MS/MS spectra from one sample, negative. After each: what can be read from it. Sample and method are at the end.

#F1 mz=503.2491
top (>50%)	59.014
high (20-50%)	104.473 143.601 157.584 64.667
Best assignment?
Ion formula probably C24H39O11-. Another ion of the same compound would help confirm this. Much of the strong signal is not assigned to this ion. The spectrum may be mixed. It comes off at 16.6 min. Collision energy 30.

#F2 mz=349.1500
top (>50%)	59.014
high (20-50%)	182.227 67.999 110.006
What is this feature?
Ion formula probably C15H25O9-. It comes off at 16.4 min. Collision energy 30.

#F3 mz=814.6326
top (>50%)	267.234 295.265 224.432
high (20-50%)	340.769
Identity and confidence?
Composition C46H89NO8P-; not identified further. It comes off at 18.9 min. Collision energy 30.

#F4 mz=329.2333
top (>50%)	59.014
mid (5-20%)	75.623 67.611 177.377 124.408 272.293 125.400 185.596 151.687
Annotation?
Ion formula probably C18H33O5-. Another ion of the same compound would help confirm this. The spectrum may be mixed. It comes off at 17.9 min. Collision energy 30.

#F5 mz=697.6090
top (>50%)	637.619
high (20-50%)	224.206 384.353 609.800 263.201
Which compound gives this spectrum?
Reads as inorganic or metal-containing ion. A better scan would help confirm this. (p = 0.78). It comes off at 18.7 min. Collision energy 30.

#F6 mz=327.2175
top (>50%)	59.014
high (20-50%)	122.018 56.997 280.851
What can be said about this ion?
Ion formula probably C18H31O5-. The spectrum may be mixed. It comes off at 16.6 min. Collision energy 30.

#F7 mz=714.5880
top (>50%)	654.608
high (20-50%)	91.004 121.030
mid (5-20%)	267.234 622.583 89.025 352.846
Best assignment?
Ion formula probably C41H80NO8-. Another ion of the same compound would help confirm this. It comes off at 17.3 min. Collision energy 30.

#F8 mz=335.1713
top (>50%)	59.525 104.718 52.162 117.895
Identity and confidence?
Ion formula probably C15H27O8-. Another ion of the same compound would help confirm this. Much of the strong signal is not assigned to this ion. It comes off at 18.1 min. Collision energy 30.

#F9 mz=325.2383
top (>50%)	325.238 [C19H33O4- precursor] 281.212 [C17H29O3-] 169.075 59.014 [C2H3O2-]
high (20-50%)	282.126
What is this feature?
Ion formula probably C19H33O4-. (p = 0.82) The spectrum may be mixed. It comes off at 15.9 min. Collision energy 30.

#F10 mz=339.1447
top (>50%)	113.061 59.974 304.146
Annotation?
Ion formula probably C17H23O7-. The spectrum may be mixed. It comes off at 19.3 min. Collision energy 30.

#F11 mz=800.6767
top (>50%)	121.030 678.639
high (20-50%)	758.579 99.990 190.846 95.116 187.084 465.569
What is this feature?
Ion formula probably C50H90NO6-. Another ion of the same compound would help confirm this. It comes off at 19.0 min. Collision energy 30.

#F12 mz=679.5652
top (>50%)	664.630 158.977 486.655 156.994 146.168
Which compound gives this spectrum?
Reads as inorganic or metal-containing ion. (p = 0.65). It comes off at 16.7 min. Collision energy 30.

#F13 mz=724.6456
top (>50%)	664.625 [C42H82NO4-]
high (20-50%)	665.631
mid (5-20%)	100.934
low (<5%)	114.467 89.237
Which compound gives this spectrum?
A weak lead: Cer 42:1;O3, C42H83NO4, [M+CH3COO]-. (p = 0.60). It comes off at 18.6 min. Collision energy 30.

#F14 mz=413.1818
top (>50%)	59.014 [C2H3O2-]
high (20-50%)	143.072 [C7H11O3-] 395.320 330.045 76.934 301.674
Which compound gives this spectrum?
Ion formula probably C20H29O9-. Another ion of the same compound would help confirm this. (p = 0.67) The spectrum may be mixed. It comes off at 16.8 min. Collision energy 30.

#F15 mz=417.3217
top (>50%)	59.014 [C2H3O2-]
mid (5-20%)	87.009 [C3H3O3-] 61.988 90.131 73.258 54.313
What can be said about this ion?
Composition C23H45O6-; not identified further. (p = 0.97) The spectrum may be mixed. It comes off at 15.7 min. Collision energy 30.

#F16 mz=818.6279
top (>50%)	281.249 [C18H33O2-]
high (20-50%)	744.592 [C42H83NO7P-]
mid (5-20%)	174.149 784.046 220.217 88.056 207.929
Best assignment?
A weak lead: PC O-36:1, C44H88NO7P, [M+HCOO]-. (p = 0.57). It comes off at 15.7 min. Collision energy 30.

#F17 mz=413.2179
top (>50%)	59.014 [C2H3O2-]
high (20-50%)	342.200 178.833 51.586
Identity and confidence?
Ion formula probably C21H33O8-. Another ion of the same compound would help confirm this. (p = 0.86) The spectrum may be mixed. It comes off at 17.7 min. Collision energy 30.

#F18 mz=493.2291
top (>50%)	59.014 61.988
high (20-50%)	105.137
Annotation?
Ion formula probably C22H37O12-. Another ion of the same compound would help confirm this. The spectrum may be mixed. It comes off at 17.5 min. Collision energy 30.

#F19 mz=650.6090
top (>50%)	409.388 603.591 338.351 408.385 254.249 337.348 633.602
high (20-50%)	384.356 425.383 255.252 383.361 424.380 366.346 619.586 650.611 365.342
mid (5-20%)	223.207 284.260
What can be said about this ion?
Composition C41H80NO4-; not identified further. It comes off at 18.3 min. Collision energy 30.

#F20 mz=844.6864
top (>50%)	452.409
high (20-50%)	101.025 [C4H5O3-] 89.025 [C3H5O3-] 119.035 [C4H7O4-] 844.686 [C48H94NO10- precursor] 113.025 [C5H5O3-]
mid (5-20%)	397.371 [C28H47N-•] 179.057 351.362 [C24H47O-] 682.635 [C42H84NO5-] 295.266 453.412 784.474 102.141
Best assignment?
Composition C48H94NO10-; not identified further. (p = 0.97). It comes off at 17.6 min. Collision energy 30.

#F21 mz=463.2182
top (>50%)	59.014 [C2H3O2-] 283.265
high (20-50%)	217.002 57.706 55.694 55.319
Best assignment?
Composition C21H35O11-; not identified further. Another ion of the same compound would help confirm this. (p = 0.95) The spectrum may be mixed. It comes off at 15.6 min. Collision energy 30.

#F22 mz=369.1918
top (>50%)	59.014 [C2H3O2-] 369.187 342.855
Identity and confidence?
Ion formula probably C19H29O7-. Another ion of the same compound would help confirm this. (p = 0.68) The spectrum may be mixed. It comes off at 18.7 min. Collision energy 30.

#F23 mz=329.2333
top (>50%)	59.014 [C2H3O2-]
high (20-50%)	87.009 [C3H3O3-] 143.072 [C7H11O3-] 318.130
Best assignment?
Ion formula probably C18H33O5-. (p = 0.57) The spectrum may be mixed. It comes off at 18.2 min. Collision energy 30.

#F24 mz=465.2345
top (>50%)	59.014 [C2H3O2-]
high (20-50%)	405.287
mid (5-20%)	61.988 361.734 237.296 200.158
Identity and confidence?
Ion formula probably C21H37O11-. Another ion of the same compound would help confirm this. (p = 0.75) The spectrum may be mixed. It comes off at 19.0 min. Collision energy 30.

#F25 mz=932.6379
top (>50%)	281.249 [C18H33O2-]
high (20-50%)	403.262 [C21H40O5P-] 858.570
mid (5-20%)	932.638 [C53H91NO10P- precursor] 146.025 282.253 594.323
low (<5%)	859.571 267.271
Which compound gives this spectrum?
A weak lead: PC 44:7, C52H90NO8P, [M+HCOO]-. A better scan would help confirm this. (p = 0.67). It comes off at 15.7 min. Collision energy 30.

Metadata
Sample origin: Caenorhabditis elegans
Mass spectrometer: Thermo Orbitrap ID-X Tribrid
Sample metadata: time: day 1 adult; genotype: osm-8(dr170) mutant; material: whole worms (day 1 adults); medium: NGM plates with OP50, 51 mM NaCl; method: negative mode lipidomics, C18; sample source: C.Elegans tissue
Title: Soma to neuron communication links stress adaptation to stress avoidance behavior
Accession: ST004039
